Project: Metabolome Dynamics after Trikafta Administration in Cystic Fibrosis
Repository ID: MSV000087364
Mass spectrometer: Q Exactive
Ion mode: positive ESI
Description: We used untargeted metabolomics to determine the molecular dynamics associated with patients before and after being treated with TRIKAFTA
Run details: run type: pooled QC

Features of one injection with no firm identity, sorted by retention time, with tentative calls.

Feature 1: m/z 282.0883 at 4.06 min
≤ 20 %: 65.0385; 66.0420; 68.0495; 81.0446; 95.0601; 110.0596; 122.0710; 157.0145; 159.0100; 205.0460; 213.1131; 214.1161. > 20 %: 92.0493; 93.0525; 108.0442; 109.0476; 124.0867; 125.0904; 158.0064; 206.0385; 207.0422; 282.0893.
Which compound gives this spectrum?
By mass alone: 124.0867 C6H10N3+, 110.0596 C6H8NO+, 108.0442 C6H6NO+, 95.0601 C5H7N2+, 92.0493 C6H6N+, 81.0446 C4H5N2+, 68.0495 C4H6N+, 65.0385 C5H5+. No confident formula. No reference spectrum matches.

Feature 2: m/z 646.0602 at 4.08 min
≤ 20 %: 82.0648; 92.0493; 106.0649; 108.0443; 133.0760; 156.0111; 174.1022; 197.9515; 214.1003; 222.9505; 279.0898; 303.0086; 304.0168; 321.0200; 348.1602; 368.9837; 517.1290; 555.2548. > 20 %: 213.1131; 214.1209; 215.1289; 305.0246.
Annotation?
By mass alone: 108.0443 C6H6NO+, 92.0493 C6H6N+, 82.0648 C5H8N+. No confident formula. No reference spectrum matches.

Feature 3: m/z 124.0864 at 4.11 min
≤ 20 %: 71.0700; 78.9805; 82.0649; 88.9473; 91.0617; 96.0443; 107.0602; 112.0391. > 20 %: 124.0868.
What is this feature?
Composition C6H10N3+; not identified further. This scan alone may not settle the call.

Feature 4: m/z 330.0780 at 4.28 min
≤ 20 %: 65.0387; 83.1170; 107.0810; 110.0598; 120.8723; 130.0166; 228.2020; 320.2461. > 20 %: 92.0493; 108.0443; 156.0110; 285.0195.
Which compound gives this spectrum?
Precursor loses C2H7N to 285.0195. By mass alone: 108.0443 C6H6NO+, 92.0493 C6H6N+, 65.0387 C5H5+. Ranked ion formulas (unconfirmed): C9H20N3O6S2+ (84% of fragment height). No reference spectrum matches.

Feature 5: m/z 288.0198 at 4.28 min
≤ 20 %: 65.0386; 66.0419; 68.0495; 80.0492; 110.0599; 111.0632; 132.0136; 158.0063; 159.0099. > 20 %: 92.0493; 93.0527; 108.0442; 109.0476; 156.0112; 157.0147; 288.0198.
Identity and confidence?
[M+H]+ of C10H10ClN3O3S; best candidate, uncertain: Cc1onc(NS(=O)(=O)c2ccc(N)cc2)c1Cl. Estimated probability 0.67.
Candidates for C10H10ClN3O3S [M+H]+, with the chance of each: 67% Cc1onc(NS(=O)(=O)c2ccc(N)cc2)c1Cl; 33% other
Fragment ions: 65.0386 C5H5+; 68.0495 C4H6N+; 92.0493 C6H6N+; 108.0442 C6H6NO+; 110.0599 C6H8NO+; 156.0112 C6H6NO2S+; 159.0099 C6H7O3S+; 288.0198 precursor

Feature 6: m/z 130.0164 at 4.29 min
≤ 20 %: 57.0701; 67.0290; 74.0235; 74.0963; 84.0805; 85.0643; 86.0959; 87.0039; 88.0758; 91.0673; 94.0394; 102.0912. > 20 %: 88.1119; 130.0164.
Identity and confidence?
By mass alone: 94.0394 C4H4N3+, 67.0290 C3H3N2+. No confident formula. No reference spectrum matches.

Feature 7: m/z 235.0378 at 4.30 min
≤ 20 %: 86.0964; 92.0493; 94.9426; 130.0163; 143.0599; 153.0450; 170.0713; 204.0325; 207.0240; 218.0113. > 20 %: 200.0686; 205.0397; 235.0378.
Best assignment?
Best ion formula, uncertain: C10H8ClN4O+.

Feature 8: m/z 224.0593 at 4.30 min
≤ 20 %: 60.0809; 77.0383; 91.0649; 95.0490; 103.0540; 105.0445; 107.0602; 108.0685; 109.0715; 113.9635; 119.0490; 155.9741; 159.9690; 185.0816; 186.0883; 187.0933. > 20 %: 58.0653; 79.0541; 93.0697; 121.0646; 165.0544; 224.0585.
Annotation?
By mass alone: 121.0646 C8H9O+, 105.0445 C6H5N2+, 95.0490 C6H7O+, 93.0697 C7H9+, 79.0541 C6H7+, 60.0809 C3H10N+, 58.0653 C3H8N+. No confident formula. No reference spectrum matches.

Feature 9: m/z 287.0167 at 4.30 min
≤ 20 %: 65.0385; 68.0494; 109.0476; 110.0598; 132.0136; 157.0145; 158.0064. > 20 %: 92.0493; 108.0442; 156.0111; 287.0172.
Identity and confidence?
By mass alone: 110.0598 C6H8NO+, 108.0442 C6H6NO+, 68.0494 C4H6N+, 65.0385 C5H5+. No confident formula. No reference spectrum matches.

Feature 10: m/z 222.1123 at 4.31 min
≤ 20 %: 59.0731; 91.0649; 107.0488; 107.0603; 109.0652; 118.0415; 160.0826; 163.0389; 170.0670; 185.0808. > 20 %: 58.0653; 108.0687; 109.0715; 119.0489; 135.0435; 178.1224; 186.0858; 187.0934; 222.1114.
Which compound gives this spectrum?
Composition C12H16NO3+; not identified further.

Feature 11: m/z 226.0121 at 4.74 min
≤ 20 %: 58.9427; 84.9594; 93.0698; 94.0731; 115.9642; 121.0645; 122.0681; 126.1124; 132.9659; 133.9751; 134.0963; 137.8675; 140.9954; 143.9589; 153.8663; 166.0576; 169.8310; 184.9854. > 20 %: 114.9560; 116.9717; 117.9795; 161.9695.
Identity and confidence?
Likely inorganic or metal-containing ion. Estimated probability 0.80.

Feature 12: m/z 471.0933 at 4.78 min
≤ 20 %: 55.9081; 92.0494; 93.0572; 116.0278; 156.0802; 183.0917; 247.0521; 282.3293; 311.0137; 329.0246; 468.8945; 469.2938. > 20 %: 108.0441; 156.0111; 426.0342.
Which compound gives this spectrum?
Precursor loses C2H7N to 426.0342. By mass alone: 156.0802 C11H10N+, 108.0441 C6H6NO+, 92.0494 C6H6N+. No confident formula. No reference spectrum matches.

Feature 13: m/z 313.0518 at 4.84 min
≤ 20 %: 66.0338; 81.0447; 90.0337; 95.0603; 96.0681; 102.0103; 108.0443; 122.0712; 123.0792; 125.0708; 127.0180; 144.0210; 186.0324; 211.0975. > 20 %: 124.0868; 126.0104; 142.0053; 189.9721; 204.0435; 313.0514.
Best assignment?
Composition C12H14ClN4O2S+; not identified further. Class: Benzene and substituted derivatives. Estimated probability 0.99.
Fragment ions: 81.0447 C4H5N2+; 90.0337 C6H4N+; 95.0603 C5H7N2+; 102.0103 C4H5ClN+; 122.0712 C6H8N3+; 124.0868 C6H10N3+; 126.0104 C6H5ClN+; 142.0053 C6H5ClNO+; 144.0210 C6H7ClNO+; 189.9721 C6H5ClNO2S+; 211.0975 C12H11N4+; 313.0514 precursor

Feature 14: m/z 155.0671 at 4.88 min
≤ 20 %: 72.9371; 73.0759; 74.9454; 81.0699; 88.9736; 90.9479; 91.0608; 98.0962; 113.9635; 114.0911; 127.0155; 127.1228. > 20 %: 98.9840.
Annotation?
No confident formula. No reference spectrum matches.

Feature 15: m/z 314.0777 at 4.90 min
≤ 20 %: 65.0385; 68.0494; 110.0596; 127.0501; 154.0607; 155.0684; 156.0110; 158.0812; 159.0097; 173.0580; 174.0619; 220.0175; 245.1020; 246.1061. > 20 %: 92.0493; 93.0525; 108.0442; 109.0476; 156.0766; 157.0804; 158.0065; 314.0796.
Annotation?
By mass alone: 156.0766 C6H10N3O2+, 127.0501 C5H7N2O2+, 110.0596 C6H8NO+, 108.0442 C6H6NO+, 92.0493 C6H6N+, 68.0494 C4H6N+, 65.0385 C5H5+. No confident formula. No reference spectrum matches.

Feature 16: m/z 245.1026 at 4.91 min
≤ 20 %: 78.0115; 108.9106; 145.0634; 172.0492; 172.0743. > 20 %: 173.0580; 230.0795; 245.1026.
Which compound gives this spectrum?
C12H13N4O2+; most likely C12H12N4O2 as [M+H]+. No structure assigned. Estimated probability 0.89.
Fragment ions: 173.0580 C9H7N3O+•; 230.0795 C11H10N4O2+•; 245.1026 precursor

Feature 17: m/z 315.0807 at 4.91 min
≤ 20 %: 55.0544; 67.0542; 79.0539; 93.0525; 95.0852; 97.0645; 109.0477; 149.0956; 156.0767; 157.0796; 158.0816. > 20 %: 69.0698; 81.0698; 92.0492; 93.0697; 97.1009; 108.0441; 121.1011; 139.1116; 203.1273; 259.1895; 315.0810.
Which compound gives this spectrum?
By mass alone: 158.0816 C7H12NO3+, 156.0767 C6H10N3O2+, 149.0956 C10H13O+, 108.0441 C6H6NO+, 97.1009 C7H13+, 97.0645 C6H9O+, 95.0852 C7H11+, 93.0697 C7H9+, 92.0492 C6H6N+, 81.0698 C6H9+, 79.0539 C6H7+, 69.0698 C5H9+, 67.0542 C5H7+, 55.0544 C4H7+. No confident formula. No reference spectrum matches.

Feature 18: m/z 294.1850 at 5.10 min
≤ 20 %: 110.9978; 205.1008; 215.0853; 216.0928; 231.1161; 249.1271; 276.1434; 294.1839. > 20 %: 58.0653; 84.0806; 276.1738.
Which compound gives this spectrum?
[M+H]+ of C20H23NO; best candidate, uncertain: E-10-Hydroxyamitriptyline, CN(C)CCC=C1c2ccccc2CC(O)c2ccccc21. Class: Dibenzocycloheptenes. Estimated probability 0.70.
Candidates for C20H23NO [M+H]+, with the chance of each: 70% E-10-Hydroxyamitriptyline, CN(C)CCC=C1c2ccccc2CC(O)c2ccccc21; 7% CN(C)CCCC1(O)c2ccccc2C=Cc2ccccc21; 23% other
Fragment ions: 58.0653 C3H8N+; 84.0806 C5H10N+; 216.0928 C17H12+•; 231.1161 C18H15+; 276.1738 C20H22N+; 294.1839 precursor

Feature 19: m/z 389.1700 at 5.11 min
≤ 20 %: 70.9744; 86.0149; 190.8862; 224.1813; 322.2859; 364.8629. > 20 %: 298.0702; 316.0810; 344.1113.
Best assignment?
Best ion formula, uncertain: C20H25N2O6+. Estimated probability 0.55.
Fragment ions: 316.0810 C16H14NO6+; 344.1113 C18H18NO6+

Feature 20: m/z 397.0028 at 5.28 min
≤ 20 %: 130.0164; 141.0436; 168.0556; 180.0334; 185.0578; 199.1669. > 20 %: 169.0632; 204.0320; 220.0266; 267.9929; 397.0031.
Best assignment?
C14H11Cl2N6O2S+; most likely C14H10Cl2N6O2S as [M+H]+. No structure assigned. Class: Benzene and substituted derivatives. Estimated probability 0.76.
Fragment ions: 130.0164 C4H5ClN3+; 180.0334 C6H6N5S+; 220.0266 C10H7ClN3O+; 397.0031 precursor

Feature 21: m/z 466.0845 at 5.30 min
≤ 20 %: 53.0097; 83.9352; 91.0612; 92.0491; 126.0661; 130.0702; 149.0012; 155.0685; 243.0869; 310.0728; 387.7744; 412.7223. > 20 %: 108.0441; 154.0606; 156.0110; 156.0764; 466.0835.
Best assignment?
[M+H]+ of C18H19N5O6S2; best candidate, uncertain: COc1cc(NS(=O)(=O)c2ccc(NS(=O)(=O)c3ccc(N)cc3)cc2)nc(OC)n1. Class: Benzene and substituted derivatives. Estimated probability 0.61.
Candidates for C18H19N5O6S2 [M+H]+, with the chance of each: 61% COc1cc(NS(=O)(=O)c2ccc(NS(=O)(=O)c3ccc(N)cc3)cc2)nc(OC)n1; 8% COc1ncnc(NS(=O)(=O)c2ccc(NS(=O)(=O)c3ccc(N)cc3)cc2)c1OC; 31% other
Fragment ions: 92.0491 C6H6N+; 108.0441 C6H6NO+; 126.0661 C5H8N3O+; 149.0012 C3H5N2O3S+; 154.0606 C6H8N3O2+; 155.0685 C6H9N3O2+•; 156.0110 C6H6NO2S+; 156.0764 C6H10N3O2+; 466.0835 precursor

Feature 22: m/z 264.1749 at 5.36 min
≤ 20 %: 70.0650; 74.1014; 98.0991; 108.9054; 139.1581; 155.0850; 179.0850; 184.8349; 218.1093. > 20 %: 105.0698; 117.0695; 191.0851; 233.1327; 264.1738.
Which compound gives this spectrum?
Likely Nortriptyline, CNCCC=C1c2ccccc2CCc2ccccc21 (C19H21N, [M+H]+). Class: Dibenzocycloheptenes. Estimated probability 0.71.
Candidates for C19H21N [M+H]+, with the chance of each: 71% Nortriptyline, CNCCC=C1c2ccccc2CCc2ccccc21; 29% other
Fragment ions: 70.0650 C4H8N+; 105.0698 C8H9+; 117.0695 C9H9+; 155.0850 C12H11+; 179.0850 C14H11+; 191.0851 C15H11+; 218.1093 C17H14+•; 233.1327 C18H17+; 264.1738 precursor
